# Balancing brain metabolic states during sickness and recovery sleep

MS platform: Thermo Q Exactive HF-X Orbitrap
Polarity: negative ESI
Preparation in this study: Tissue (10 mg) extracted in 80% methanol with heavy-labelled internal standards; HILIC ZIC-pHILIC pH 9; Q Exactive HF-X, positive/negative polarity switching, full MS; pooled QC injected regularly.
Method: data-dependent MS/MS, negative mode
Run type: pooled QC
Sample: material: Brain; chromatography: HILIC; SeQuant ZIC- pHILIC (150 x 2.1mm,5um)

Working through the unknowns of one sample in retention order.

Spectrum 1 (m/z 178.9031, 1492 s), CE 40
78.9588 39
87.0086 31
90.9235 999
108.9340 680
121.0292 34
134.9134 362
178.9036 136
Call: Likely inorganic or metal-containing ion. (p = 0.80)

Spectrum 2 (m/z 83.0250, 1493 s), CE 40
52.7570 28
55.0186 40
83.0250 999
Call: Ion formula C3H3N2O-; adduct and structure open. This scan alone may not settle the call.

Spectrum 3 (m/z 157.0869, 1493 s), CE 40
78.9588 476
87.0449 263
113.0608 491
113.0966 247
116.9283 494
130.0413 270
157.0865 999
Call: Likely formula C8H14O3 ([M-H]-, ion C8H13O3-). The spectrum may be mixed.

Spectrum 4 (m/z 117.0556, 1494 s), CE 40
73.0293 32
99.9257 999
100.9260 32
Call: Ion formula C5H9O3-; adduct and structure open. This ion alone may not settle the call. The spectrum may be mixed.

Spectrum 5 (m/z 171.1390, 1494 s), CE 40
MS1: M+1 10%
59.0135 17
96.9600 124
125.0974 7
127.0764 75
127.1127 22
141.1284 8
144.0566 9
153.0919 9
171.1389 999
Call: Peaks explained: 127.1127 C8H15O-, 127.0764 C7H11O2-, 59.0135 C2H3O2-. Likely formula C10H20O2 ([M-H]-, ion C10H19O2-).

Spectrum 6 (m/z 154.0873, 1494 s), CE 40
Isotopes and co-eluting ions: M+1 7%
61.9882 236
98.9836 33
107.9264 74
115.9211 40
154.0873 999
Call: Best ion formula, uncertain: C8H12NO2-. This scan alone may not settle the call.

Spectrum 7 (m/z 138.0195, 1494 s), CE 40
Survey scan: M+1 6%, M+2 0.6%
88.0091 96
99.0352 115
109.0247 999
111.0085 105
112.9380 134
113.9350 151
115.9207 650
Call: Likely formula C6H5NO3 ([M-H]-, ion C6H4NO3-). Much of the strong signal is not assigned to this ion.

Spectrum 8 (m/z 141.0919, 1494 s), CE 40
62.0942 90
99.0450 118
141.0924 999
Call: Likely formula C8H14O2 ([M-H]-, ion C8H13O2-). This scan alone may not settle the call. (p = 0.80) The spectrum may be mixed.

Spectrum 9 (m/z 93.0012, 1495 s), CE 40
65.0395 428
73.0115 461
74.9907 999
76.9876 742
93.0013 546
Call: Best ion formula, uncertain: C2H5O2S-. This ion alone may not settle the call. The spectrum may be mixed.

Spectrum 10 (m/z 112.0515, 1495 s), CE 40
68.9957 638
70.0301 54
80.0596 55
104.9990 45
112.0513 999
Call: Likely formula C4H7N3O ([M-H]-, ion C4H6N3O-).

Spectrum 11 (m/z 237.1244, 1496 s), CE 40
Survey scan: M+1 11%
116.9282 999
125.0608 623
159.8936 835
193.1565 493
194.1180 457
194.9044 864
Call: Likely formula C12H18N2O3 ([M-H]-, ion C12H17N2O3-). Much of the strong signal is not assigned to this ion.

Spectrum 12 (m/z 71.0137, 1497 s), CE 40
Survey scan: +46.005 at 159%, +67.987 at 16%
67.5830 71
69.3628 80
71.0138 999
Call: Ion formula C3H3O2-; adduct and structure open. Possibly formed in the source.

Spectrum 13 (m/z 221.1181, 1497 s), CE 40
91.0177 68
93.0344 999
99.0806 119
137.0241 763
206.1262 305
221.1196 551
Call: Main product ions: 137.0241 C7H5O3-, 99.0806 C6H11O-, 93.0344 C6H5O-. Tentatively Hexyl salicylate, CCCCCCOC(=O)c1ccccc1O or a related isomer (C13H18O3, [M-H]-). Likely class: Benzene and substituted derivatives. (p = 0.51) The spectrum may be mixed.
Chance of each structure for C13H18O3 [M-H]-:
- 41% Hexyl salicylate, CCCCCCOC(=O)c1ccccc1O
- 59% not listed

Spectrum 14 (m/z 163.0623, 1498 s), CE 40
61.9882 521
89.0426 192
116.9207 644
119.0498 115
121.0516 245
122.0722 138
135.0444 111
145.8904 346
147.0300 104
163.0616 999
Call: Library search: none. Formula: undetermined. Precursor loses C2H2O to 121.0516. The spectrum may be mixed.

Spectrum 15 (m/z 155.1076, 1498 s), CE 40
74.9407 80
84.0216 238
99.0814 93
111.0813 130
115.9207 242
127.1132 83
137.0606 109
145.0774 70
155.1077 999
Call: Likely formula C9H16O2 ([M-H]-, ion C9H15O2-). (p = 0.94) The spectrum may be mixed.
Chance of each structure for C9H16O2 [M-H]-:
- 20% 4-Hydroxynonenal, CCCCCC(O)C=CC=O
- 80% not listed

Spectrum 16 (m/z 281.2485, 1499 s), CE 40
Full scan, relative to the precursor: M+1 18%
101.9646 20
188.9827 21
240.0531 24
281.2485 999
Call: Ion formula C18H33O2-; adduct and structure open.

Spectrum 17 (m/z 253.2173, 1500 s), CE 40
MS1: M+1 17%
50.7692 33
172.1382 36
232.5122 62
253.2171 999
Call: Ion formula C16H29O2-; adduct and structure open. This scan alone may not settle the call.

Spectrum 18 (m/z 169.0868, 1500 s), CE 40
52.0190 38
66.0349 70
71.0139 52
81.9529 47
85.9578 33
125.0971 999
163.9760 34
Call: Likely formula C9H14O3 ([M-H]-, ion C9H13O3-). This scan alone may not settle the call. (p = 0.90) The spectrum may be mixed.
Chance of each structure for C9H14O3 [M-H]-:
- 13% CC(=O)C1CC(C(=O)O)C1(C)C
- 7% 2,2-dimethyl-4-oxocyclohexane-1-carboxylic acid, CC1(C)CC(=O)CCC1C(=O)O
- 4% 3,3-dimethyl-4-oxocyclohexane-1-carboxylic acid, CC1(C)CC(C(=O)O)CCC1=O
- 4% 2,2-dimethyl-5-oxocyclohexane-1-carboxylic acid, CC1(C)CCC(=O)CC1C(=O)O
- 3% 1-methyl-2-oxabicyclo[2.2.2]octane-3-carboxylic acid, CC12CCC(CC1)C(C(=O)O)O2
- 69% not listed

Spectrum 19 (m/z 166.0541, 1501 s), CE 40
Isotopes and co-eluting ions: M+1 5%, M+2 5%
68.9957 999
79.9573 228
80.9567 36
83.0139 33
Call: Best ion formula, uncertain: C5H12NO3S-. This scan alone may not settle the call. Much of the strong signal is not assigned to this ion.

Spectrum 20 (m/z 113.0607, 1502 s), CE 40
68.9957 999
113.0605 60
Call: Likely formula C6H10O2 ([M-H]-, ion C6H9O2-). Much of the strong signal is not assigned to this ion. The spectrum may be mixed.

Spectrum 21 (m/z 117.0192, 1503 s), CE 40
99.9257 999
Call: Ion formula C4H5O4-; adduct and structure open. The spectrum may be mixed.

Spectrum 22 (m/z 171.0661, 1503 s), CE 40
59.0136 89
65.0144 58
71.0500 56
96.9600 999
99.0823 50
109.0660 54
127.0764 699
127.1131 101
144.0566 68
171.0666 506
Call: Ion formula C8H11O4-; adduct and structure open. The spectrum may be mixed.

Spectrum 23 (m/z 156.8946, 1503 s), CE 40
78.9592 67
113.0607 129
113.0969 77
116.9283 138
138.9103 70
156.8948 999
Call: Likely inorganic or metal-containing ion. (p = 0.80) The spectrum may be mixed.

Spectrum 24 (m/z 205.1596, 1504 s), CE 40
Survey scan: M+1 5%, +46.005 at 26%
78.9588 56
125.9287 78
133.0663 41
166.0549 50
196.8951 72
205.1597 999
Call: Best ion formula, uncertain: C14H21O-. The call may need more than this one scan.

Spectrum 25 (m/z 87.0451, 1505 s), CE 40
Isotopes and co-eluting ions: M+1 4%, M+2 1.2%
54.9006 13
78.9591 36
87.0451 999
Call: Ion formula C4H7O2-; adduct and structure open. This ion alone may not settle the call.

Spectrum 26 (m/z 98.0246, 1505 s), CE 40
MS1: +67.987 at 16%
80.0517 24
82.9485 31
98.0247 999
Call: Ion formula C4H4NO2-; adduct and structure open. This scan alone may not settle the call.

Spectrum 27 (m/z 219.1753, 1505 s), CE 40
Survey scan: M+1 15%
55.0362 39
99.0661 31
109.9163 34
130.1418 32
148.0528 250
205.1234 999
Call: Best ion formula, uncertain: C15H23O-. Much of the strong signal is not assigned to this ion.

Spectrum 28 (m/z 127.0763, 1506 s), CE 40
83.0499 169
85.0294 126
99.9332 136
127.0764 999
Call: Fragment formulas: 85.0294 C4H5O2-, 83.0499 C5H7O-. Likely formula C7H12O2 ([M-H]-, ion C7H11O2-). (p = 0.84) The spectrum may be mixed.
Chance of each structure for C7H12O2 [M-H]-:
- 18% 2-heptenoic acid, CCCCC=CC(=O)O
- 15% Cyclohexanecarboxylic acid, O=C(O)C1CCCCC1
- 6% 3-Methyl-2-hexenoic acid, CCCC(C)=CC(=O)O
- 61% not listed

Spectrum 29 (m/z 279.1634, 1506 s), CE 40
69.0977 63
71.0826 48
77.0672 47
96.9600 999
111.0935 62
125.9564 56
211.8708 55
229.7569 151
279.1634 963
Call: Best ion formula, uncertain: C13H27O4S-. (p = 0.52).
Chance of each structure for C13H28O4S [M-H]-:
- 20% tridecyl hydrogen sulfate, CCCCCCCCCCCCCOS(=O)(=O)O
- 3% 10-methyldodecyl hydrogen sulfate, CCC(C)CCCCCCCCCOS(=O)(=O)O
- 77% not listed

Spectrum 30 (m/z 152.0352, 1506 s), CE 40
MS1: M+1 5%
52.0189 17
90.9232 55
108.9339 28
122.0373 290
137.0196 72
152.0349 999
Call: Ion formula C7H6NO3-; adduct and structure open. This scan alone may not settle the call.

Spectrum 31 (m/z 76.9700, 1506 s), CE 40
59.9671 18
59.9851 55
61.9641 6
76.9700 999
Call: Likely inorganic or metal-containing ion. This scan alone may not settle the call. (p = 0.78)

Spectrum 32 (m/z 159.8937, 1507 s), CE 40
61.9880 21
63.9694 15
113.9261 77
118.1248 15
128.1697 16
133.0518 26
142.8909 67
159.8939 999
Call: Likely inorganic or metal-containing ion. (p = 0.80)

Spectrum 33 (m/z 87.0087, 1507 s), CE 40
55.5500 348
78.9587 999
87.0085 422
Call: Ion formula C3H3O3-; adduct and structure open. This scan alone may not settle the call. The spectrum may be mixed.

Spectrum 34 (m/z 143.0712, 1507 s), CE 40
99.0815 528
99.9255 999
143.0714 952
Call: Best ion formula, uncertain: C7H11O3-. The spectrum may be mixed.
